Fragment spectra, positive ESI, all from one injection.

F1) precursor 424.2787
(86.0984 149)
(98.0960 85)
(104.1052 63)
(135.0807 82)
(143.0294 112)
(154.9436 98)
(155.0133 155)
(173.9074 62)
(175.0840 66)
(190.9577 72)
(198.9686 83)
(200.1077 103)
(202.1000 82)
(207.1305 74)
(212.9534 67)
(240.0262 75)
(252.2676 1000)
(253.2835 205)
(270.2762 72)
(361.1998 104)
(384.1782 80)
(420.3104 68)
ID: Fragments with one fitting formula: 135.0807 C9H11O+, 98.0960 C6H12N+. Retention 397 s.

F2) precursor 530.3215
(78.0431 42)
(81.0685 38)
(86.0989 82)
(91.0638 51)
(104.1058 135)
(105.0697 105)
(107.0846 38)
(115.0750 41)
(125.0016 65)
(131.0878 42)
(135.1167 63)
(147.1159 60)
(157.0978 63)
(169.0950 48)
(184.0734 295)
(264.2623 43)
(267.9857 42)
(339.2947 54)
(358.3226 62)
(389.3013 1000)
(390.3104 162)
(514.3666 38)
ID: Ion formula C27H49NO7P+; adduct and structure open. Retention 414 s.

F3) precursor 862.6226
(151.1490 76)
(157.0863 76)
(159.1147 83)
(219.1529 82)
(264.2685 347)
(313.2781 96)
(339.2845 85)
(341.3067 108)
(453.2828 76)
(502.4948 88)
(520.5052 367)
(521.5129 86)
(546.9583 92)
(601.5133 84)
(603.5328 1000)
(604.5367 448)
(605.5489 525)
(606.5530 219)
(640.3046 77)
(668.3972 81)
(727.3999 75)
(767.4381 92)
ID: Ion C46H88NO13+, likely [M+H]+ of C46H87NO13; structure open. Retention 397 s.
Assigned peaks: 157.0863 C8H13O3+; 264.2685 C18H34N+; 341.3067 C24H39N+•; 453.2828 C25H41O7+; 502.4948 C34H64NO+; 520.5052 C34H66NO2+; 603.5328 C39H71O4+; 605.5489 C39H73O4+

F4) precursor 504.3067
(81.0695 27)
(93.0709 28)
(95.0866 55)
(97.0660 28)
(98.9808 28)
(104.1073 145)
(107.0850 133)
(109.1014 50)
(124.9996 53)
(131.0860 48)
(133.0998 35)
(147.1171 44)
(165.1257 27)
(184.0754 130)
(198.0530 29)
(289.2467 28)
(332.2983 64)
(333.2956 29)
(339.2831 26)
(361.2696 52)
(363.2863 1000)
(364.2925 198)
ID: Ion formula C25H47NO7P+; adduct and structure open. A better scan would help confirm this. Retention 401 s.

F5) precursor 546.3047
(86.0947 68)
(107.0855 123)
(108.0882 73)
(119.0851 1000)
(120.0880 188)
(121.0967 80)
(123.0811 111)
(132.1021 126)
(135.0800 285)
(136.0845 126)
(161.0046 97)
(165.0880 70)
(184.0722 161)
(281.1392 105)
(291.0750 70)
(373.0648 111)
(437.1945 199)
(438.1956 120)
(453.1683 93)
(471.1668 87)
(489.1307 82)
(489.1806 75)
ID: Ion formula probably C30H44NO8+. Retention 369 s.
Assigned peaks: 107.0855 C8H11+; 119.0851 C9H11+; 132.1021 C6H14NO2+; 135.0800 C9H11O+; 281.1392 C18H19NO2+•

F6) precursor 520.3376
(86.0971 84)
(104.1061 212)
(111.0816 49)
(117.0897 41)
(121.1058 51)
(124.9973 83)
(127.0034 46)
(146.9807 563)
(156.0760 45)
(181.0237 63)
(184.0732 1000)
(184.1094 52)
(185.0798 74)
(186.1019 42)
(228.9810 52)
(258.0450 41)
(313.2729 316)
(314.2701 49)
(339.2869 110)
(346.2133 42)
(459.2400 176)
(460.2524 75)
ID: A weak lead: LPC 18:2, C26H50NO7P, [M+H]+. A better scan would help confirm this. Retention 400 s.
Assigned peaks: 86.0971 C5H12N+; 104.1061 C5H14NO+; 117.0897 C6H13O2+; 184.1094 C6H19NO3P+; 185.0798 C9H13O4+; 313.2729 C19H37O3+; 346.2133 C17H33NO4P+

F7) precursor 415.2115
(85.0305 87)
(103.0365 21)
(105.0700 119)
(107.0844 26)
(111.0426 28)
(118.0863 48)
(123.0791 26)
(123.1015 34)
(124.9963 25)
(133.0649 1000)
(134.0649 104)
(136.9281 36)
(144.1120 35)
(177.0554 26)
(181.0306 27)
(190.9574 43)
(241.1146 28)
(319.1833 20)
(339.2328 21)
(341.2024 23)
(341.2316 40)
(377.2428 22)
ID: Ion formula probably C24H31O6+. A better scan would help confirm this. Retention 403 s.
Assigned peaks: 105.0700 C8H9+; 133.0649 C9H9O+
Candidates for C24H30O6 [M+H]+, with the chance of each: Dimethyldibenzylidene sorbitol, Cc1ccc(C2OC3COC(c4ccc(C)c(C)c4)OC3C(C(O)CO)O2)cc1C, p=0.11; CCc1ccc(C2OC3COC(c4ccc(CC)cc4)OC3C(C(O)CO)O2)cc1, p=0.05; none of these, p=0.84

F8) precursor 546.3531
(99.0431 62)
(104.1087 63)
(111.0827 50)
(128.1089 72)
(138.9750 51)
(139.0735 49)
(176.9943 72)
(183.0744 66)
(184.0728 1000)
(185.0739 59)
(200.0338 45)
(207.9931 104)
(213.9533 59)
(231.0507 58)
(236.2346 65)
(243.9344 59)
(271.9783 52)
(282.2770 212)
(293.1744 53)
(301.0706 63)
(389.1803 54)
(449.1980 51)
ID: Ion C28H53NO7P+, likely [M+H]+ of C28H52NO7P; structure open. Retention 404 s.
Assigned peaks: 99.0431 C5H7O2+; 176.9943 C5H6O5P+; 200.0338 C11H6NO3+; 293.1744 C17H25O4+

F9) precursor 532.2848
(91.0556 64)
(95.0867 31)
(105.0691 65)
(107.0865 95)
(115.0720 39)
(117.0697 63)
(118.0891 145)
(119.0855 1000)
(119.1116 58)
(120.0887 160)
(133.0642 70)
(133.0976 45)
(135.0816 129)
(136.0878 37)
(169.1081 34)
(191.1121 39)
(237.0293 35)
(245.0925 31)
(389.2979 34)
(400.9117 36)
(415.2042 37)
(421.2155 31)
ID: Fragments with one fitting formula: 119.0855 C9H11+, 117.0697 C9H9+, 105.0691 C8H9+. Retention 370 s.

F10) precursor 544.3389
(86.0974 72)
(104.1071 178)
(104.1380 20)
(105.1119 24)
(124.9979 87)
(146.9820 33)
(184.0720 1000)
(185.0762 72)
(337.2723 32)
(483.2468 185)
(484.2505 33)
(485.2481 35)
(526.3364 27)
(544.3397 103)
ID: Ion C28H51NO7P+, likely [M+H]+ of C28H50NO7P; structure open. A better scan would help confirm this. Retention 394 s.
Assigned peaks: 104.1071 C5H14NO+; 544.3397 precursor

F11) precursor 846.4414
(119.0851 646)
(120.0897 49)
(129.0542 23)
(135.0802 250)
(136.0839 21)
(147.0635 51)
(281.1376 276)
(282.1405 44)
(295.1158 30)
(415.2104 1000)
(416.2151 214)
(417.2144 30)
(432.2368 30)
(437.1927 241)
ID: Ion formula probably C48H64NO12+. Another ion of the same compound would help confirm this. Retention 370 s.
Assigned peaks: 119.0851 C9H11+; 135.0802 C9H11O+; 281.1376 C15H21O5+; 415.2104 C24H31O6+

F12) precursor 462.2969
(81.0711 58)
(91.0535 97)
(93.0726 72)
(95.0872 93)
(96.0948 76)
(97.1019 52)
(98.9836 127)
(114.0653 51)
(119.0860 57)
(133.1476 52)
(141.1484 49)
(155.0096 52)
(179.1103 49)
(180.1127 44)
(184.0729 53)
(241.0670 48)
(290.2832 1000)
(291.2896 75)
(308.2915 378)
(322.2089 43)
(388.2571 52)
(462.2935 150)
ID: Ion formula C23H45NO6P+; adduct and structure open. A better scan would help confirm this. Retention 403 s.
Assigned peaks: 91.0535 C7H7+; 98.9836 H4O4P+; 119.0860 C9H11+; 155.0096 C3H8O5P+; 290.2832 C20H36N+; 462.2935 precursor

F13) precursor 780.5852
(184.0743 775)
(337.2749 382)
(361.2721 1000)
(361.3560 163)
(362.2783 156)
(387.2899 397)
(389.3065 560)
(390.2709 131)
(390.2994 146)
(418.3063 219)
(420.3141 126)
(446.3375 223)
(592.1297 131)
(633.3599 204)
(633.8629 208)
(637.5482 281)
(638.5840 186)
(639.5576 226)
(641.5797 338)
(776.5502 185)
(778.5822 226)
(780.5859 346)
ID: Ion formula probably C45H83NO7P+. Retention 396 s.
Assigned peaks: 337.2749 C24H35N+•; 361.2721 C23H37O3+; 389.3065 C28H39N+•; 390.2994 C24H40NO3+; 418.3063 C22H45NO4P+; 446.3375 C24H49NO4P+; 638.5840 C43H76NO2+; 639.5576 C42H73NO3+•

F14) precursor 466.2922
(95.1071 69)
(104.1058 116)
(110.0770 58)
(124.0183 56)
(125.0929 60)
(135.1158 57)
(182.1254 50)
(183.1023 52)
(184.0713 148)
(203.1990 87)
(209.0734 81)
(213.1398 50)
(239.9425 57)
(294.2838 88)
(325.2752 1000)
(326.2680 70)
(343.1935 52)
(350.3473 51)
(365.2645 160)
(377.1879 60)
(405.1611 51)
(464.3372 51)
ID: Ion formula C22H45NO7P+; adduct and structure open. Retention 399 s.

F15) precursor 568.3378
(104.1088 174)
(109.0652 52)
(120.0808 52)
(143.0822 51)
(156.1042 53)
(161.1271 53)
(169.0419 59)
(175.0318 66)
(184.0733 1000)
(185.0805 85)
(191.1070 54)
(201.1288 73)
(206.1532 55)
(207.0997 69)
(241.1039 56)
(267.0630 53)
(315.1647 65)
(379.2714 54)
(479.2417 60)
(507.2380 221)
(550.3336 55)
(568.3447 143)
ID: Likely the lipid LPC 22:6 (C30H50NO7P, [M+H]+). Retention 395 s.
Assigned peaks: 109.0652 C7H9O+; 120.0808 C8H10N+; 185.0805 C9H13O4+; 191.1070 C12H15O2+; 206.1532 C13H20NO+; 267.0630 C9H16O7P+; 568.3447 precursor

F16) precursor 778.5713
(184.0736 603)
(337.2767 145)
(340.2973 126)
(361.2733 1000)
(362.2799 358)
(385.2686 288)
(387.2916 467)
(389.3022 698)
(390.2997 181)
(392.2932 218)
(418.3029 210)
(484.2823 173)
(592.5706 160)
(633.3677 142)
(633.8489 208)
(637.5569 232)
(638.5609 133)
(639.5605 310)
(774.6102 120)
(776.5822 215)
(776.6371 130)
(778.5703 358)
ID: Ion formula probably C45H81NO7P+. Retention 393 s.
Assigned peaks: 337.2767 C24H35N+•; 361.2733 C23H37O3+; 362.2799 C19H41NO3P+; 385.2686 C18H42O6P+; 387.2916 C28H37N+•; 390.2997 C24H40NO3+; 392.2932 C27H38NO+; 484.2823 C25H43NO6P+; 638.5609 C39H77NO3P+; 778.5703 precursor

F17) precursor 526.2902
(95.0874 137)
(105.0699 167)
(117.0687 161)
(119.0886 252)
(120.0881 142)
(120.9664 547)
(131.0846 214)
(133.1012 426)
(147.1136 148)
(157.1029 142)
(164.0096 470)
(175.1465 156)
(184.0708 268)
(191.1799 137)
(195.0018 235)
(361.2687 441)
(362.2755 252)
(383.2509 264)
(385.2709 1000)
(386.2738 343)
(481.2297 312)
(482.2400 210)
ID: Ion formula C27H45NO7P+; adduct and structure open. A better scan would help confirm this. Retention 389 s.

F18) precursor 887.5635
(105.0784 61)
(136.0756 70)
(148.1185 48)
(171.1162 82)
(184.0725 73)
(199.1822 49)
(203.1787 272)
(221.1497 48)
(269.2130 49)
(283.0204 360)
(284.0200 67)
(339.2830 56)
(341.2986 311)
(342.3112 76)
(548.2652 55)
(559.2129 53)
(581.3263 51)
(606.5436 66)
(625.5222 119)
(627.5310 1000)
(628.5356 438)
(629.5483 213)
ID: Ion C47H84O13P+, likely [M+H]+ of C47H83O13P; structure open. A better scan would help confirm this. Retention 385 s.
Assigned peaks: 171.1162 C13H15+; 203.1787 C15H23+; 283.0204 C8H12O9P+; 581.3263 C24H54O13P+; 627.5310 C41H71O4+; 629.5483 C41H73O4+

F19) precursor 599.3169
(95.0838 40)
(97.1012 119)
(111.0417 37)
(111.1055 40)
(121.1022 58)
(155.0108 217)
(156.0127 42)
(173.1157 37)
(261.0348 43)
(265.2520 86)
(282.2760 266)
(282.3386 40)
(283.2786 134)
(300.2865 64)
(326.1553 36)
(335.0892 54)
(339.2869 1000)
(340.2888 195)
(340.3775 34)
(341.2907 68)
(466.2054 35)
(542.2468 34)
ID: Ion formula probably C27H52O12P+. Retention 402 s.

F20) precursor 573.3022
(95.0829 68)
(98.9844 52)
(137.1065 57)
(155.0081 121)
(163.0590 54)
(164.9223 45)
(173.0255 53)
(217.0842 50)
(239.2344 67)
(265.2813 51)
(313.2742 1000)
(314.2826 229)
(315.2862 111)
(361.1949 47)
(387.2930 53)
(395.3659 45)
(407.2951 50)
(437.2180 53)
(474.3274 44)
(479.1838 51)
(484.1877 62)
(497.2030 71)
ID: Ion formula probably C25H50O12P+. A better scan would help confirm this. Retention 391 s.

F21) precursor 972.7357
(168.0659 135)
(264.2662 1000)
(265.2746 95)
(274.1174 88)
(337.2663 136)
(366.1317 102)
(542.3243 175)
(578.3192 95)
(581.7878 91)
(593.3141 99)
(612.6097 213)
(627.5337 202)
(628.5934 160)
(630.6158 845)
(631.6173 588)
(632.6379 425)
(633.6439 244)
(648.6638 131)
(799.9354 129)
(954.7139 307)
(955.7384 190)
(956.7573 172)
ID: Ion formula C54H102NO13+; adduct and structure open. A better scan would help confirm this. Retention 393 s.

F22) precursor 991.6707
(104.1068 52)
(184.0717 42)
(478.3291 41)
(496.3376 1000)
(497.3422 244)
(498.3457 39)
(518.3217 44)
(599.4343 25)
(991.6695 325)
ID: Ion formula probably C48H101N2O14P2+. Class: Glycerophospholipids. Retention 408 s.
Assigned peaks: 104.1068 C5H14NO+; 496.3376 C24H51NO7P+; 518.3217 C26H49NO7P+; 991.6695 precursor

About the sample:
Organism: Homo sapiens
Mass spectrometer: maXis
Preparation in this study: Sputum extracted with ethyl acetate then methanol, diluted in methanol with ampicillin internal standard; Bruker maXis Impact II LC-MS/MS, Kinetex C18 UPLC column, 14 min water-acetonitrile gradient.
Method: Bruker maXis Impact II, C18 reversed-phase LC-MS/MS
Extract: ethyl acetate and methanol
Clinical group: cystic fibrosis
Material: sputum
Study: Longitudinal CF Sputum Samples
